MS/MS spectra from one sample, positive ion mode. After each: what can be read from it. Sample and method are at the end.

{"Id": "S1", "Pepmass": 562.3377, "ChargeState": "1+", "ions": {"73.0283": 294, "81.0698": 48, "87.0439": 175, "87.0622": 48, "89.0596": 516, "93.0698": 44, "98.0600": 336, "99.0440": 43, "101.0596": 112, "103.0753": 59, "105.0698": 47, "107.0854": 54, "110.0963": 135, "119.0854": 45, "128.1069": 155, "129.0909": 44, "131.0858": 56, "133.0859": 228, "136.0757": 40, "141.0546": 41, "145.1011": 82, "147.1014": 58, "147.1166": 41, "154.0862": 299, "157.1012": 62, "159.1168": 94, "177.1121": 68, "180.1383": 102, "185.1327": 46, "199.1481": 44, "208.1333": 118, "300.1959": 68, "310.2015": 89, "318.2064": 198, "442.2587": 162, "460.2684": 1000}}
C31H48NO8+; most likely C31H47NO8 as [M+H]+. No structure assigned. Estimated probability 0.75. It comes off at 9.6 min.
Fragment ions: 460.2684 C26H38NO6+ (loss of C5H10O2); 442.2587 C26H36NO5+ (loss of C5H12O3); 318.2064 C19H28NO3+; 310.2015 C17H28NO4+; 300.1959 C19H26NO2+; 208.1333 C12H18NO2+; 199.1481 C15H19+; 185.1327 C14H17+; 180.1383 C11H18NO+; 159.1168 C12H15+; 157.1012 C12H13+; 154.0862 C8H12NO2+; 147.1166 C11H15+; 147.1014 C7H15O3+; 145.1011 C11H13+; 141.0546 C7H9O3+; 136.0757 C8H10NO+; 131.0858 C10H11+; 129.0909 C7H13O2+; 128.1069 C7H14NO+; 119.0854 C9H11+; 110.0963 C7H12N+; 107.0854 C8H11+; 105.0698 C8H9+; 103.0753 C5H11O2+; 101.0596 C5H9O2+; 99.0440 C5H7O2+; 98.0600 C5H8NO+; 93.0698 C7H9+; 87.0439 C4H7O2+; 81.0698 C6H9+; 73.0283 C3H5O2+

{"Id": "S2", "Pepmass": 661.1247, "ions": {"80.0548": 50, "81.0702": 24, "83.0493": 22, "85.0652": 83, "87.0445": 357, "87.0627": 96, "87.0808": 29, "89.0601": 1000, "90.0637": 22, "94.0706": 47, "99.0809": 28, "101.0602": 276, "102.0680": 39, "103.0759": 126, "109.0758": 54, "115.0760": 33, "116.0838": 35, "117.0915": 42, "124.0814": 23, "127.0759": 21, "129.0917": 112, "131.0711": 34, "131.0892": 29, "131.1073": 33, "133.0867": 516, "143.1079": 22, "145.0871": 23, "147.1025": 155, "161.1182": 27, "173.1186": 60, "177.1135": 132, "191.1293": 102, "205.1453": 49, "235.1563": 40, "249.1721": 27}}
Small ions: 109.0758 C6H9N2+, 89.0601 C4H9O2+, 87.0445 C4H7O2+, 85.0652 C5H9O+. Possible markers: 89.0601 (polyethylene glycol unit). It comes off at 9.6 min.

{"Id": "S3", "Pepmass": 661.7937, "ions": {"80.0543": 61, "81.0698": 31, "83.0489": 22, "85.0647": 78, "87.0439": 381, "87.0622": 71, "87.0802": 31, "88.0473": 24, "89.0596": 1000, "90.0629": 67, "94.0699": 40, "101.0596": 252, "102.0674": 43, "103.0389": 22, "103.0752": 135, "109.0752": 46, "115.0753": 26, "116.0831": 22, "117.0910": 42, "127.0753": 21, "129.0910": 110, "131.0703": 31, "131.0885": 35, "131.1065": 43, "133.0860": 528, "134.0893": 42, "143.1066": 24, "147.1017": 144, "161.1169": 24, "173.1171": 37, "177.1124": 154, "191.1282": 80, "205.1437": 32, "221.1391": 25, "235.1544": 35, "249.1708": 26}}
Small ions: 147.1017 C7H15O3+, 129.0910 C7H13O2+, 103.0752 C5H11O2+, 101.0596 C5H9O2+, 89.0596 C4H9O2+, 87.0439 C4H7O2+, 85.0647 C5H9O+. Possible markers: 89.0596 (polyethylene glycol unit). It comes off at 9.6 min.

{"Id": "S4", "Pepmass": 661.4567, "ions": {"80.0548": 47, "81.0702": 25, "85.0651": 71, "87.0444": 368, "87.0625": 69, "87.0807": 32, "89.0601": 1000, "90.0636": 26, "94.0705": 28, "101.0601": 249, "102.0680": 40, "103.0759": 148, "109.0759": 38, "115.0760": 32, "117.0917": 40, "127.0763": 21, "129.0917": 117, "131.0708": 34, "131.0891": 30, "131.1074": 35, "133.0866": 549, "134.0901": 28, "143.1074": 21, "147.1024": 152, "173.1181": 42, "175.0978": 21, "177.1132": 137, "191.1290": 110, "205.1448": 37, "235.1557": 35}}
Small ions: 101.0601 C5H9O2+, 89.0601 C4H9O2+, 87.0444 C4H7O2+, 85.0651 C5H9O+. Possible markers: 89.0601 (polyethylene glycol unit). It comes off at 9.6 min.

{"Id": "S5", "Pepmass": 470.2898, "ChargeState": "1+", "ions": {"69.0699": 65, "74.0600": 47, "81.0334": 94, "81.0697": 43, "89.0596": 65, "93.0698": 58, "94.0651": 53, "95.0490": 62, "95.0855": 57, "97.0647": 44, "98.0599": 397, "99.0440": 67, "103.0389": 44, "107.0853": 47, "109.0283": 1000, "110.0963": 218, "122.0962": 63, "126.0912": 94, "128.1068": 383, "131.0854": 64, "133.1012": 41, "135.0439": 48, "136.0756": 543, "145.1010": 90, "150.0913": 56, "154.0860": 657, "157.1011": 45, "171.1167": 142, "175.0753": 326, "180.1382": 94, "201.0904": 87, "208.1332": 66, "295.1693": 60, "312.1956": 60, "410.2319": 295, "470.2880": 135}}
Ion formula probably C28H40NO5+. Estimated probability 0.59. It comes off at 9.6 min.
Fragment ions: 470.2880 C28H40NO5+ (precursor); 410.2319 C25H32NO4+ (loss of C3H8O); 312.1956 C20H26NO2+ (loss of C8H14O3); 295.1693 C20H23O2+ (loss of C8H17NO3); 208.1332 C12H18NO2+; 201.0904 C13H13O2+; 180.1382 C11H18NO+; 175.0753 C11H11O2+; 171.1167 C13H15+; 157.1011 C12H13+; 154.0860 C8H12NO2+; 150.0913 C9H12NO+; 145.1010 C11H13+; 136.0756 C8H10NO+; 135.0439 C8H7O2+; 131.0854 C10H11+; 128.1068 C7H14NO+; 126.0912 C7H12NO+; 122.0962 C8H12N+; 110.0963 C7H12N+; 109.0283 C6H5O2+; 107.0853 C8H11+; 103.0389 C4H7O3+; 99.0440 C5H7O2+; 98.0599 C5H8NO+; 97.0647 C6H9O+; 95.0855 C7H11+; 95.0490 C6H7O+; 94.0651 C6H8N+; 93.0698 C7H9+; 81.0697 C6H9+; 81.0334 C5H5O+; 74.0600 C3H8NO+; 69.0699 C5H9+

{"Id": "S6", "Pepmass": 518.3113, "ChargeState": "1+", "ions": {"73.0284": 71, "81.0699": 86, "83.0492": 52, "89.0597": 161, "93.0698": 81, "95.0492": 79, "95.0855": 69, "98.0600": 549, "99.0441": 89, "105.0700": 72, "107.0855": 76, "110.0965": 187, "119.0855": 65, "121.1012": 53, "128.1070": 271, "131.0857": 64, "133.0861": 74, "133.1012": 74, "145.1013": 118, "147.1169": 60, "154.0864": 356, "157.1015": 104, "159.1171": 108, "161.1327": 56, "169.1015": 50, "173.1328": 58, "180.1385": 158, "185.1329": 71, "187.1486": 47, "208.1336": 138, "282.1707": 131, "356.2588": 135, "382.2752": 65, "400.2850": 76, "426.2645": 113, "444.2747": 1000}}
[M+H]+ of C29H43NO7; a weak lead is CC(=O)CC1CC2(CO2)CC(C=CC(C)=CCC2OC(C)C(NC(=O)C=CC(C)OC(C)=O)CC2C)O1 or something close to it. Estimated probability 0.50. It comes off at 9.6 min.
Fragment ions: 444.2747 C26H38NO5+ (loss of C3H6O2); 426.2645 C26H36NO4+ (loss of C3H8O3); 400.2850 C25H38NO3+ (loss of C4H6O4); 356.2588 C23H34NO2+ (loss of C6H10O5); 282.1707 C15H24NO4+; 208.1336 C12H18NO2+; 187.1486 C14H19+; 185.1329 C14H17+; 180.1385 C11H18NO+; 173.1328 C13H17+; 169.1015 C13H13+; 161.1327 C12H17+; 159.1171 C12H15+; 157.1015 C12H13+; 154.0864 C8H12NO2+; 147.1169 C11H15+; 145.1013 C11H13+; 131.0857 C10H11+; 128.1070 C7H14NO+; 121.1012 C9H13+; 119.0855 C9H11+; 110.0965 C7H12N+; 107.0855 C8H11+; 105.0700 C8H9+; 99.0441 C5H7O2+; 98.0600 C5H8NO+; 95.0855 C7H11+; 95.0492 C6H7O+; 93.0698 C7H9+; 83.0492 C5H7O+; 81.0699 C6H9+; 73.0284 C3H5O2+

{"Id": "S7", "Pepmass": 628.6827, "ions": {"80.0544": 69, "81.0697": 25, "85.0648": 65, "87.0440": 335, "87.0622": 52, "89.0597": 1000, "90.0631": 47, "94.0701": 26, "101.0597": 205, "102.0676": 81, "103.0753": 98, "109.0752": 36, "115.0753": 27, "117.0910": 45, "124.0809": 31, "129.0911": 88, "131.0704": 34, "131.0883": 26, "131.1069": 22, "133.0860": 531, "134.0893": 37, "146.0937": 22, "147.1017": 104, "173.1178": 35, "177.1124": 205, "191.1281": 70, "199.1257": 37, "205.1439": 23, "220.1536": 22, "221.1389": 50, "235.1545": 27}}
Small ions: 147.1017 C7H15O3+, 129.0911 C7H13O2+, 103.0753 C5H11O2+, 101.0597 C5H9O2+, 89.0597 C4H9O2+, 87.0440 C4H7O2+, 85.0648 C5H9O+. Possible markers: 89.0597 (polyethylene glycol unit). It comes off at 9.6 min.

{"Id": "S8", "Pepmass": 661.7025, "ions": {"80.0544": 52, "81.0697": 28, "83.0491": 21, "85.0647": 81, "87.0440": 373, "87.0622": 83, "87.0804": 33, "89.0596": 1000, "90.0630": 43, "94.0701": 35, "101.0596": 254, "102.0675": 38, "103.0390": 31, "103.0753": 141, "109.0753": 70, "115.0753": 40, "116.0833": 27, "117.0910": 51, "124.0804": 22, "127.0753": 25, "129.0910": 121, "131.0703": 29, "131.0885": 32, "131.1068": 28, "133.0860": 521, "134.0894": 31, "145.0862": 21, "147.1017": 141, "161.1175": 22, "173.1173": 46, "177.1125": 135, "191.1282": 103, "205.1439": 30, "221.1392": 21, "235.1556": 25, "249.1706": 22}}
Small ions: 147.1017 C7H15O3+, 129.0910 C7H13O2+, 117.0910 C6H13O2+, 103.0753 C5H11O2+, 101.0596 C5H9O2+, 89.0596 C4H9O2+, 87.0440 C4H7O2+, 85.0647 C5H9O+. Possible markers: 89.0596 (polyethylene glycol unit). It comes off at 9.6 min.

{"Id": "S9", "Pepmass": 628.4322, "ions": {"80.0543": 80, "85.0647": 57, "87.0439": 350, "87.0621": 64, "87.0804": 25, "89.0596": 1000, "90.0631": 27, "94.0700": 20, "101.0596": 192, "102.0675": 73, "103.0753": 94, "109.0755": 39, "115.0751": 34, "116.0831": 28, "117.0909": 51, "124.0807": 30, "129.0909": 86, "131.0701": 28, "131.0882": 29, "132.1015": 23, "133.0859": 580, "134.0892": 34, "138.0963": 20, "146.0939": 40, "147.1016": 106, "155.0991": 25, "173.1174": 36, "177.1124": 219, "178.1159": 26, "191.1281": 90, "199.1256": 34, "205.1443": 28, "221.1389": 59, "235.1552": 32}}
Small ions: 147.1016 C7H15O3+, 129.0909 C7H13O2+, 117.0909 C6H13O2+, 103.0753 C5H11O2+, 101.0596 C5H9O2+, 89.0596 C4H9O2+, 87.0439 C4H7O2+, 85.0647 C5H9O+. Possible markers: 89.0596 (polyethylene glycol unit). Formula candidates: C32H64NNaO7P+ 0.46. It comes off at 9.6 min.

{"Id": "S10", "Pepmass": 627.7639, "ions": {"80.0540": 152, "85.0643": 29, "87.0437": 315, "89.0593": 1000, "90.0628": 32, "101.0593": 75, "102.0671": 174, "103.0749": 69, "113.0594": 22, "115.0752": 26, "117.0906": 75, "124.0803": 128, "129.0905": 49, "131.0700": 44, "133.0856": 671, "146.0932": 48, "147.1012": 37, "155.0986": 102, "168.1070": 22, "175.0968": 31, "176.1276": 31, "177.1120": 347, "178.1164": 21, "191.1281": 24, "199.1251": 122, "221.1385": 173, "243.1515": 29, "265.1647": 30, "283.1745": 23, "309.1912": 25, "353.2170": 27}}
Small ions: 117.0906 C6H13O2+, 103.0749 C5H11O2+, 101.0593 C5H9O2+, 89.0593 C4H9O2+, 87.0437 C4H7O2+. Possible markers: 89.0593 (polyethylene glycol unit). It comes off at 9.7 min.

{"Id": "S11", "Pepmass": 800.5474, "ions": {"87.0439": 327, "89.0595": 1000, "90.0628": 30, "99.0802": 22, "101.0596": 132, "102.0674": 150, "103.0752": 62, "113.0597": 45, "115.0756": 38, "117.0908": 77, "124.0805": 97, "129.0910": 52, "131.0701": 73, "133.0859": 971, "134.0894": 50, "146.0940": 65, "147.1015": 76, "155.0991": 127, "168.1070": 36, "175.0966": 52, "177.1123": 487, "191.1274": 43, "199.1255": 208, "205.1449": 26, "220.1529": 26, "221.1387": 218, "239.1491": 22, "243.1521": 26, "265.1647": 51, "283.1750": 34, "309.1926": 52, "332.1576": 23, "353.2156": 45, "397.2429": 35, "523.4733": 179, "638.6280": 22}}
Small ions: 147.1015 C7H15O3+, 131.0701 C6H11O3+, 129.0910 C7H13O2+, 117.0908 C6H13O2+, 103.0752 C5H11O2+, 101.0596 C5H9O2+, 89.0595 C4H9O2+, 87.0439 C4H7O2+. Possible markers: 89.0595 (polyethylene glycol unit). It comes off at 9.7 min.

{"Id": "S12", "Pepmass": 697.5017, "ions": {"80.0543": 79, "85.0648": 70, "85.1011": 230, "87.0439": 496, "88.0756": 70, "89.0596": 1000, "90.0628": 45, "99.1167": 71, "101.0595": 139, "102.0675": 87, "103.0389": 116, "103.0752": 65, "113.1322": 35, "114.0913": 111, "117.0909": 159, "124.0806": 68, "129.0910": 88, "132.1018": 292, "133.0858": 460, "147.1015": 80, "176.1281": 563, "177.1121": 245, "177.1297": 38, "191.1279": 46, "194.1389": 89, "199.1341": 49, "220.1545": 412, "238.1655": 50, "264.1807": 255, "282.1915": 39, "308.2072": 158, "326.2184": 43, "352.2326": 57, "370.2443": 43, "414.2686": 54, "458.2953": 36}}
Small ions: 147.1015 C7H15O3+, 132.1018 C6H14NO2+, 129.0910 C7H13O2+, 117.0909 C6H13O2+, 114.0913 C6H12NO+, 103.0752 C5H11O2+, 103.0389 C4H7O3+, 101.0595 C5H9O2+, 99.1167 C7H15+, 89.0596 C4H9O2+, 88.0756 C4H10NO+, 87.0439 C4H7O2+, 85.1011 C6H13+, 85.0648 C5H9O+. Possible markers: 89.0596 (polyethylene glycol unit). Formula candidates: C38H69N2O9+ 0.14. It comes off at 9.7 min.

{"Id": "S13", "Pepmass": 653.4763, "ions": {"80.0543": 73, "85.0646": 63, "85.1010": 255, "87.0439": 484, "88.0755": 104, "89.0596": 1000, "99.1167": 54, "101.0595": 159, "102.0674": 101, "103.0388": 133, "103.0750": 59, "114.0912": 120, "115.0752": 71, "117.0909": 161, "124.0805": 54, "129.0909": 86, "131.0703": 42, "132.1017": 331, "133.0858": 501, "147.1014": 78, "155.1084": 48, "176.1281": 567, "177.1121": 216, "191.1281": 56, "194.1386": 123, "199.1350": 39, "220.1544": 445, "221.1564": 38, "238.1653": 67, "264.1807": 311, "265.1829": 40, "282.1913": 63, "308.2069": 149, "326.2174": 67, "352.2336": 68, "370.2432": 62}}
Small ions: 147.1014 C7H15O3+, 132.1017 C6H14NO2+, 129.0909 C7H13O2+, 117.0909 C6H13O2+, 115.0752 C6H11O2+, 114.0912 C6H12NO+, 103.0750 C5H11O2+, 103.0388 C4H7O3+, 101.0595 C5H9O2+, 99.1167 C7H15+, 89.0596 C4H9O2+, 88.0755 C4H10NO+, 87.0439 C4H7O2+, 85.1010 C6H13+, 85.0646 C5H9O+. Possible markers: 89.0596 (polyethylene glycol unit). Formula candidates: C36H65N2O8+ 0.09. It comes off at 9.7 min.

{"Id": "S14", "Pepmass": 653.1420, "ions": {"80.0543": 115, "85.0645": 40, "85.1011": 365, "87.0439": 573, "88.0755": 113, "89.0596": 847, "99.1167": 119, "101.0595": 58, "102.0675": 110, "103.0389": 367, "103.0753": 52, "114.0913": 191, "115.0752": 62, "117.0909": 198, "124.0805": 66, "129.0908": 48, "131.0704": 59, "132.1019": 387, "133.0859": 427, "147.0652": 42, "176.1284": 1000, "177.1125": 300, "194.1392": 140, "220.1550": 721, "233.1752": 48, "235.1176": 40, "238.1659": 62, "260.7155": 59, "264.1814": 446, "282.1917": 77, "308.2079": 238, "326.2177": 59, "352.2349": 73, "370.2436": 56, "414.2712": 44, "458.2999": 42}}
Small ions: 132.1019 C6H14NO2+, 131.0704 C6H11O3+, 117.0909 C6H13O2+, 115.0752 C6H11O2+, 114.0913 C6H12NO+, 103.0753 C5H11O2+, 103.0389 C4H7O3+, 101.0595 C5H9O2+, 99.1167 C7H15+, 89.0596 C4H9O2+, 88.0755 C4H10NO+, 87.0439 C4H7O2+, 85.1011 C6H13+. Possible markers: 89.0596 (polyethylene glycol unit). It comes off at 9.8 min.

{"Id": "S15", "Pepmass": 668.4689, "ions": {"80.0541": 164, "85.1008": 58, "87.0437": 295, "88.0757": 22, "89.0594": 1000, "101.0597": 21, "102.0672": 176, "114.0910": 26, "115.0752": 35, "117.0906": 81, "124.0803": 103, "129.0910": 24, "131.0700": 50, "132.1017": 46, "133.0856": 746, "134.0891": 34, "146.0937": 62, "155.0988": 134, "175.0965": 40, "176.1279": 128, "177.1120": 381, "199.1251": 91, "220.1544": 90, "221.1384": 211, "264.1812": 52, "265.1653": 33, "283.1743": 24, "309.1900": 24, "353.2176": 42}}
Small ions: 131.0700 C6H11O3+, 117.0906 C6H13O2+, 89.0594 C4H9O2+, 87.0437 C4H7O2+, 85.1008 C6H13+. Possible markers: 89.0594 (polyethylene glycol unit). It comes off at 9.8 min.

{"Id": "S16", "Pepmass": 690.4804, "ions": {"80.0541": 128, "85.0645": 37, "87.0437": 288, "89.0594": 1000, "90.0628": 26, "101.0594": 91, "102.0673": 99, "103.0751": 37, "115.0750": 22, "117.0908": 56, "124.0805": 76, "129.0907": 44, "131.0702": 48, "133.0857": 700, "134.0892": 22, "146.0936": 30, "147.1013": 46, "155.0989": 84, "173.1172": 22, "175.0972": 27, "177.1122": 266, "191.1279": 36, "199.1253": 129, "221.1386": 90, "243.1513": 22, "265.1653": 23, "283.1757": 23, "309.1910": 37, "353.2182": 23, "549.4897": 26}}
Ion formula probably C36H68NO11+. Estimated probability 0.53. It comes off at 9.8 min.
Fragment ions: 221.1386 C10H21O5+; 177.1122 C8H17O4+; 147.1013 C7H15O3+; 131.0702 C6H11O3+; 129.0907 C7H13O2+; 117.0908 C6H13O2+; 101.0594 C5H9O2+; 89.0594 C4H9O2+; 87.0437 C4H7O2+

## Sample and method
Organism or sample type: Burkholderia
Acquired on: Orbitrap ID-X
Preparation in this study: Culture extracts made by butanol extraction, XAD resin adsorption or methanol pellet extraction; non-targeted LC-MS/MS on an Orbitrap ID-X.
Medium: M9
Extract: XAD resin
Method: Orbitrap ID-X LC-MS/MS
Study: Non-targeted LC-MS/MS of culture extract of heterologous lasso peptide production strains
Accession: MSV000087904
